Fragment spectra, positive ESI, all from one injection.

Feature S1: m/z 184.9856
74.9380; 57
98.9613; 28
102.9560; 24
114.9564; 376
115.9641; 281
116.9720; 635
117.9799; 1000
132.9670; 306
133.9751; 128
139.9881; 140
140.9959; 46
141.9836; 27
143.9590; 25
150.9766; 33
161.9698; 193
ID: Reads as inorganic or metal-containing ion. RT = 550 s

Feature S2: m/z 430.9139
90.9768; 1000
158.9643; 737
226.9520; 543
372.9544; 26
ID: Likely salt cluster ion: C6H6O12Na7+. RT = 554 s

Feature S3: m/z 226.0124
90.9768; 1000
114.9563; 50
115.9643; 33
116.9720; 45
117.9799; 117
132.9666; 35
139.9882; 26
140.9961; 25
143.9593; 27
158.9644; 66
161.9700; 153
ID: Reads as inorganic or metal-containing ion. RT = 558 s

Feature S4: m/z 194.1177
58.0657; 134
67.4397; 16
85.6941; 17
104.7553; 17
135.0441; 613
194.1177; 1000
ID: [M]+ of C11H16NO2; best candidate, uncertain: (4-carboxyphenyl)methyl-trimethylazanium, C[N+](C)(C)Cc1ccc(C(=O)O)cc1. RT = 559 s.
Chance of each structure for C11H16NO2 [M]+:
- (4-carboxyphenyl)methyl-trimethylazanium, C[N+](C)(C)Cc1ccc(C(=O)O)cc1 (58%)
- (3-carboxyphenyl)methyl-trimethylazanium, C[N+](C)(C)Cc1cccc(C(=O)O)c1 (6%)
- none of these (36%)
Peak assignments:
- 194.1177 C11H16NO2+ (precursor)
- 135.0441 C8H7O2+ (loss of C3H9N)
- 58.0657 C3H8N+

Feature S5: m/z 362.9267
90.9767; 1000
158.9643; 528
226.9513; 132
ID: Likely salt cluster ion: C5H5O10Na6+. RT = 561 s

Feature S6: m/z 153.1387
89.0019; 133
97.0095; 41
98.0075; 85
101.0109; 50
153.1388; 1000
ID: Tentative composition C9H17N2+. A better scan would help confirm this. RT = 564 s
